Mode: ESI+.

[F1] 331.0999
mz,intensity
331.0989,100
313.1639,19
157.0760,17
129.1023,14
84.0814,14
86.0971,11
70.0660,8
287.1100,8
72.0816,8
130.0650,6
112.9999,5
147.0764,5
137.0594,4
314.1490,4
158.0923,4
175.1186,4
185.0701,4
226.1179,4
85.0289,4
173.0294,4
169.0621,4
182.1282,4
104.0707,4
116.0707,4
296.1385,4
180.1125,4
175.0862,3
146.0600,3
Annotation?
Precursor loses CO2 to 287.1100. By mass alone: 158.0923 C6H12N3O2+, 147.0764 C5H11N2O3+, 130.0650 C9H8N+, 129.1023 C6H13N2O+, 116.0707 C5H10NO2+, 104.0707 C4H10NO2+, 86.0971 C5H12N+, 85.0289 C4H5O2+, 84.0814 C5H10N+. Possible markers: 130.0650 (indole methylene), 86.0971 (leucine or isoleucine immonium), 84.0814 (lysine or pipecolate immonium). Energy setting: 27.5.

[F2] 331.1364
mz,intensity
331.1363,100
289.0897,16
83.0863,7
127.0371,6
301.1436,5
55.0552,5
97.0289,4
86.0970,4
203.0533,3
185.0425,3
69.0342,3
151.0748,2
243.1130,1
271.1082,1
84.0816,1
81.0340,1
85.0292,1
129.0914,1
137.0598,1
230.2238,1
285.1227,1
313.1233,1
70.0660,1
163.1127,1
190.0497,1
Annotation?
Precursor loses C3H6 to 289.0897. By mass alone: 97.0289 C5H5O2+, 86.0970 C5H12N+, 83.0863 C6H11+, 81.0340 C5H5O+, 69.0342 C4H5O+. Possible markers: 86.0970 (leucine or isoleucine immonium). Energy setting: 27.5.

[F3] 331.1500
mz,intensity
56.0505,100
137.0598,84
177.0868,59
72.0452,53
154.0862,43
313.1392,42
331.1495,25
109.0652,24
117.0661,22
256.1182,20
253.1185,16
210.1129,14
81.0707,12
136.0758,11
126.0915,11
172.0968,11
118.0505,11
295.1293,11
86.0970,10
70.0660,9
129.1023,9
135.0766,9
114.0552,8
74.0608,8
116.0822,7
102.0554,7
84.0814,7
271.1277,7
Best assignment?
Ion formula probably C14H23N2O7+. Estimated probability 0.84. Energy setting: 27.5.
Peak assignments: m/z 331.1495 precursor | m/z 313.1392 C14H21N2O6+ loss of H2O | m/z 295.1293 C14H19N2O5+ loss of 2 H2O | m/z 256.1182 C12H18NO5+ loss of C2H5NO2 | m/z 253.1185 C12H17N2O4+ loss of C2H6O3 | m/z 210.1129 C11H16NO3+ | m/z 177.0868 C6H13N2O4+ | m/z 172.0968 C8H14NO3+ | m/z 154.0862 C8H12NO2+ | m/z 137.0598 C8H9O2+ | m/z 136.0758 C8H10NO+ | m/z 135.0766 C4H11N2O3+ | m/z 129.1023 C6H13N2O+ | m/z 126.0915 C7H12NO+ | m/z 118.0505 C4H8NO3+ | m/z 117.0661 C4H9N2O2+ | m/z 114.0552 C5H8NO2+ | m/z 109.0652 C7H9O+ | m/z 102.0554 C4H8NO2+ | m/z 86.0970 C5H12N+ | m/z 84.0814 C5H10N+ | m/z 81.0707 C6H9+ | m/z 74.0608 C3H8NO+ | m/z 72.0452 C3H6NO+ | m/z 70.0660 C4H8N+ | m/z 56.0505 C3H6N+

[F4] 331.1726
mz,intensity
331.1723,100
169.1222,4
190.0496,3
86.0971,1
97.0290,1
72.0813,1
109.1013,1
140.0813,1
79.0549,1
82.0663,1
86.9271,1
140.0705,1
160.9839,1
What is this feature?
By mass alone: 169.1222 C10H17O2+, 140.0705 C7H10NO2+, 109.1013 C8H13+, 97.0290 C5H5O2+, 86.0971 C5H12N+, 79.0549 C6H7+, 72.0813 C4H10N+. Possible markers: 86.0971 (leucine or isoleucine immonium). Energy setting: 27.5.

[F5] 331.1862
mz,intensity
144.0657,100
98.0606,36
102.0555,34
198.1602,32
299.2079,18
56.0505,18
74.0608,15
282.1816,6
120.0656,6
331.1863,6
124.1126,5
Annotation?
Likely formula C15H26N2O6 ([M+H]+, ion C15H27N2O6+). Estimated probability 0.84. Energy setting: 27.5.
Peak assignments: m/z 331.1863 precursor | m/z 144.0657 C6H10NO3+ | m/z 124.1126 C8H14N+ | m/z 120.0656 C4H10NO3+ | m/z 102.0555 C4H8NO2+ | m/z 98.0606 C5H8NO+ | m/z 74.0608 C3H8NO+ | m/z 56.0505 C3H6N+

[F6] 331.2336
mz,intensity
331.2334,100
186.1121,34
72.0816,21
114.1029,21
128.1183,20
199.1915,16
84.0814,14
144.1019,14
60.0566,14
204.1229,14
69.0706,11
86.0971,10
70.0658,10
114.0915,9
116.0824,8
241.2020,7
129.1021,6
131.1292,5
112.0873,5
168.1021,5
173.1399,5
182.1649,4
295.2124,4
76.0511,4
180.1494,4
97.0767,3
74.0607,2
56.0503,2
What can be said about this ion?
Precursor loses 2 H2O to 295.2124, C5H8O4 to 199.1915. By mass alone: 173.1399 C7H17N4O+, 144.1019 C7H14NO2+, 131.1292 C5H15N4+, 129.1021 C6H13N2O+, 128.1183 C6H14N3+, 116.0824 C4H10N3O+, 114.1029 C5H12N3+, 114.0915 C6H12NO+, 112.0873 C5H10N3+, 97.0767 C5H9N2+, 86.0971 C5H12N+, 84.0814 C5H10N+, 74.0607 C3H8NO+, 70.0658 C4H8N+. Possible markers: 86.0971 (leucine or isoleucine immonium), 84.0814 (lysine or pipecolate immonium), 70.0658 (proline immonium). Energy setting: 27.5.

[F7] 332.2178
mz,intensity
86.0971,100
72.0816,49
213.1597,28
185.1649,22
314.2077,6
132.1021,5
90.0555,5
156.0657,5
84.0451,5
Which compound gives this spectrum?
Likely formula C15H29N3O5 ([M+H]+, ion C15H30N3O5+). Likely class: Polypeptides. Estimated probability 0.96. Energy setting: 27.5.
Peak assignments: m/z 314.2077 C15H28N3O4+ loss of H2O | m/z 213.1597 C11H21N2O2+ | m/z 185.1649 C10H21N2O+ | m/z 156.0657 C7H10NO3+ | m/z 132.1021 C6H14NO2+ | m/z 90.0555 C3H8NO2+ | m/z 86.0971 C5H12N+ | m/z 84.0451 C4H6NO+ | m/z 72.0816 C4H10N+
Possible structures for C15H29N3O5 [M+H]+ (probability): Ile-Ile-Ser, CCC(C)C(N)C(=O)NC(C(=O)NC(CO)C(=O)O)C(C)CC: 0.09 | Ile-Leu-Ser, CCC(C)C(N)C(=O)NC(CC(C)C)C(=O)NC(CO)C(=O)O: 0.08 | Leu-Ile-Ser, CCC(C)C(NC(=O)C(N)CC(C)C)C(=O)NC(CO)C(=O)O: 0.07 | Leu-Leu-Ser, CC(C)CC(N)C(=O)NC(CC(C)C)C(=O)NC(CO)C(=O)O: 0.05 | not listed: 0.71

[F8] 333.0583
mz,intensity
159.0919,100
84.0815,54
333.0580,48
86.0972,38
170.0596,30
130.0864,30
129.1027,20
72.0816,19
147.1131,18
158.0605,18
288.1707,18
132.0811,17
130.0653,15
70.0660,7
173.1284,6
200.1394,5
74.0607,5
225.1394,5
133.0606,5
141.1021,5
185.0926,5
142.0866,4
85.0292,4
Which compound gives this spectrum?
By mass alone: 147.1131 C6H15N2O2+, 132.0811 C9H10N+, 130.0864 C6H12NO2+, 130.0653 C9H8N+, 129.1027 C6H13N2O+, 84.0815 C5H10N+. Possible markers: 84.0815 (lysine or pipecolate immonium). Energy setting: 27.5.

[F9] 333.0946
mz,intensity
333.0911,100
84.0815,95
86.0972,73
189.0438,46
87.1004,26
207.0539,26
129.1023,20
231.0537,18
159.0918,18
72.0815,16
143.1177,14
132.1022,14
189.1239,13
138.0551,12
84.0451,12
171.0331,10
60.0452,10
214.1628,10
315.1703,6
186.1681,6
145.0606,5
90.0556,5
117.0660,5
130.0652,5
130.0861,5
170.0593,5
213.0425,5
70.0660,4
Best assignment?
By mass alone: 159.0918 C10H11N2+, 145.0606 C5H9N2O3+, 143.1177 C7H15N2O+, 138.0551 C7H8NO2+, 132.1022 C6H14NO2+, 130.0652 C9H8N+, 129.1023 C6H13N2O+, 117.0660 C4H9N2O2+, 90.0556 C3H8NO2+, 84.0451 C4H6NO+. Possible markers: 159.0918 (tryptophan immonium). Energy setting: 27.5.

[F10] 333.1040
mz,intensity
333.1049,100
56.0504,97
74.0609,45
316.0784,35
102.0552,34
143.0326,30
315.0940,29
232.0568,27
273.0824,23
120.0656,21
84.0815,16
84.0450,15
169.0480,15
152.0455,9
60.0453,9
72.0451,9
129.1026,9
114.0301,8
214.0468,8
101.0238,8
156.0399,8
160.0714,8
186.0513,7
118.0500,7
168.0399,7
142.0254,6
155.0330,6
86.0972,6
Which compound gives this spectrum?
Precursor loses NH3 to 316.0784, H2O to 315.0940, C2H4O2 to 273.0824. By mass alone: 152.0455 C6H6N3O2+, 129.1026 C6H13N2O+, 120.0656 C4H10NO3+, 118.0500 C4H8NO3+, 102.0552 C4H8NO2+, 101.0238 C4H5O3+, 84.0815 C5H10N+, 84.0450 C4H6NO+, 72.0451 C3H6NO+. Possible markers: 84.0815 (lysine or pipecolate immonium), 84.0450 (glutamate or glutamine fragment). Energy setting: 27.5.

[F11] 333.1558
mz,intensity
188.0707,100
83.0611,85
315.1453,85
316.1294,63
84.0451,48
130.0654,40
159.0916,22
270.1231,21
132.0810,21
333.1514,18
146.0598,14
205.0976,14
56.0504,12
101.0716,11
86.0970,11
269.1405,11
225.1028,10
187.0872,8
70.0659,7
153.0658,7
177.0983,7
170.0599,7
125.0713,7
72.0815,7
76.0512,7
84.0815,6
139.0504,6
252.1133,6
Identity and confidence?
Tentatively Glutaminyl-tryptophan, NC(=O)CCC(N)C(=O)NC(Cc1c[nH]c2ccccc12)C(=O)O or a related isomer (C16H20N4O4, [M+H]+). Likely class: Carboxylic acids and derivatives. Estimated probability 0.64. Energy setting: 27.5.
Peak assignments: m/z 316.1294 C16H18N3O4+ loss of NH3 | m/z 315.1453 C16H19N4O3+ loss of H2O | m/z 269.1405 C15H17N4O+ loss of CH2O2 + H2O | m/z 252.1133 C15H14N3O+ loss of CH7NO3 | m/z 225.1028 C14H13N2O+ | m/z 205.0976 C11H13N2O2+ | m/z 188.0707 C11H10NO2+ | m/z 187.0872 C11H11N2O+ | m/z 177.0983 C5H13N4O3+ | m/z 170.0599 C11H8NO+ | m/z 159.0916 C10H11N2+ | m/z 153.0658 C7H9N2O2+ | m/z 146.0598 C9H8NO+ | m/z 139.0504 C6H7N2O2+ | m/z 132.0810 C9H10N+ | m/z 130.0654 C9H8N+ | m/z 125.0713 C6H9N2O+ | m/z 101.0716 C4H9N2O+ | m/z 86.0970 C5H12N+ | m/z 84.0815 C5H10N+ | m/z 84.0451 C4H6NO+ | m/z 83.0611 C4H7N2+ | m/z 72.0815 C4H10N+ | m/z 70.0659 C4H8N+ | m/z 56.0504 C3H6N+
Possible structures for C16H20N4O4 [M+H]+ (probability): Glutaminyl-tryptophan, NC(=O)CCC(N)C(=O)NC(Cc1c[nH]c2ccccc12)C(=O)O: 0.64 | NC(=O)C(N)CCC(=O)NC(Cc1c[nH]c2ccccc12)C(=O)O: 0.04 | not listed: 0.32

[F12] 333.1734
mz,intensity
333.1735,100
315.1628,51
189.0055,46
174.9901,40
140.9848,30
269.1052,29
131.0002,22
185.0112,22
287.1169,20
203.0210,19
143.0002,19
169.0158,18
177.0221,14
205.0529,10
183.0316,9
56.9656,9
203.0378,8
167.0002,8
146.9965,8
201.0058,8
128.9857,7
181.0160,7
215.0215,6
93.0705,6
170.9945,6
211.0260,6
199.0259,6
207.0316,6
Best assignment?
Probably not a sample metabolite as such: calcium adduct ion, CaC15H32NO2Cl+. Estimated probability 0.58. Energy setting: 27.5.

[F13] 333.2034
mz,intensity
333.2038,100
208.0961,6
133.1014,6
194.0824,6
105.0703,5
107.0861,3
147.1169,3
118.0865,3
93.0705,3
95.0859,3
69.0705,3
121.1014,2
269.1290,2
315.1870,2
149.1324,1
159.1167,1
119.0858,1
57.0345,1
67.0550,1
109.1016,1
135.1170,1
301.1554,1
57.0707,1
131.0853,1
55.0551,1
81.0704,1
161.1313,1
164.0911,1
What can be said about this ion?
By mass alone: 149.1324 C11H17+, 147.1169 C11H15+, 135.1170 C10H15+, 133.1014 C10H13+, 131.0853 C10H11+, 121.1014 C9H13+, 119.0858 C9H11+, 118.0865 C5H12NO2+, 109.1016 C8H13+, 107.0861 C8H11+, 105.0703 C8H9+, 95.0859 C7H11+, 93.0705 C7H9+, 81.0704 C6H9+, 69.0705 C5H9+. Energy setting: 27.5.

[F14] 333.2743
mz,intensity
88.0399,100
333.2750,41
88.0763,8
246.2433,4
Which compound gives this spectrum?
Tentative formulas, best first: C17H37N2O4+ (100% of fragment height). If C17H37N2O4+: assigned ions: 246.2433 C14H32NO2+, 88.0763 C4H10NO+, 88.0399 C3H6NO2+. Energy setting: 27.5.

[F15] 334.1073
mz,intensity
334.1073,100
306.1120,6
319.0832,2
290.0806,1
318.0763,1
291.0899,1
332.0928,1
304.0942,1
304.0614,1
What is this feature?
Likely formula C20H16NO4 ([M]+, ion C20H16NO4+). Estimated probability 0.83. Energy setting: 27.5.
Peak assignments: m/z 334.1073 precursor | m/z 318.0763 C19H12NO4+ loss of CH4 | m/z 306.1120 C19H16NO3+ loss of CO | m/z 304.0614 C18H10NO4+ loss of C2H6 | m/z 291.0899 C18H13NO3+•
Possible structures for C20H16NO4 [M]+ (probability): Worenine, Cc1c2[n+](cc3cc4c(cc13)OCO4)CCc1cc3c(cc1-2)OCO3: 0.12 | C[n+]1cc2c3c(ccc2c2c1-c1cc4c(cc1CC2)OCO4)OCO3 (in silico): 0.03 | not listed: 0.85

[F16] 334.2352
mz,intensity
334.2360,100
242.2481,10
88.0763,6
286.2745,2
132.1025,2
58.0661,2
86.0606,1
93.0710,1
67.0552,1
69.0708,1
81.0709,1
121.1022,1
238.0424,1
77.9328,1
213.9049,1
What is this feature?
By mass alone: 132.1025 C6H14NO2+, 88.0763 C4H10NO+, 86.0606 C4H8NO+. Energy setting: 27.5.

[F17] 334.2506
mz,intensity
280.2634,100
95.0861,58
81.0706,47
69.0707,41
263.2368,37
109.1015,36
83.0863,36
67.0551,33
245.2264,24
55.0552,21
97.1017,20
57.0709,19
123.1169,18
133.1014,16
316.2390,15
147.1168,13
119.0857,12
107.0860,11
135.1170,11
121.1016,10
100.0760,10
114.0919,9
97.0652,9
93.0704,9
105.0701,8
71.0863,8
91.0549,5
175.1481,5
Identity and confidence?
By mass alone: 147.1168 C11H15+, 135.1170 C10H15+, 133.1014 C10H13+, 123.1169 C9H15+, 121.1016 C9H13+, 119.0857 C9H11+, 114.0919 C6H12NO+, 109.1015 C8H13+, 107.0860 C8H11+, 105.0701 C8H9+, 100.0760 C5H10NO+, 97.1017 C7H13+, 97.0652 C6H9O+, 95.0861 C7H11+, 93.0704 C7H9+. Energy setting: 27.5.

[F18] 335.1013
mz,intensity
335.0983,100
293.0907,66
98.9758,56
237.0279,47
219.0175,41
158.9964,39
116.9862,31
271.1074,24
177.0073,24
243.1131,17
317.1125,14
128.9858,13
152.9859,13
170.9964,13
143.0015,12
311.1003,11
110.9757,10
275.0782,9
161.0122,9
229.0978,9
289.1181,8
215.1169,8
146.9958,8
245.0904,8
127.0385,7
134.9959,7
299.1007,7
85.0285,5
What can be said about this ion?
Probably not a sample metabolite as such: calcium adduct ion, CaC12H23O8+. Estimated probability 0.69. Energy setting: 27.5.

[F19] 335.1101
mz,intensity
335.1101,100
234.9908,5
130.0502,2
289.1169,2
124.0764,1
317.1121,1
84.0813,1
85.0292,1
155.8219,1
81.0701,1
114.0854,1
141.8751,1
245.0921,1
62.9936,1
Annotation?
By mass alone: 130.0502 C5H8NO3+, 124.0764 C7H10NO+, 84.0813 C5H10N+, 81.0701 C6H9+. Possible markers: 84.0813 (lysine or pipecolate immonium). Energy setting: 27.5.

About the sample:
Species named by the depositors: Astragalus membranaceus
Mass spectrometer: Q Exactive
Data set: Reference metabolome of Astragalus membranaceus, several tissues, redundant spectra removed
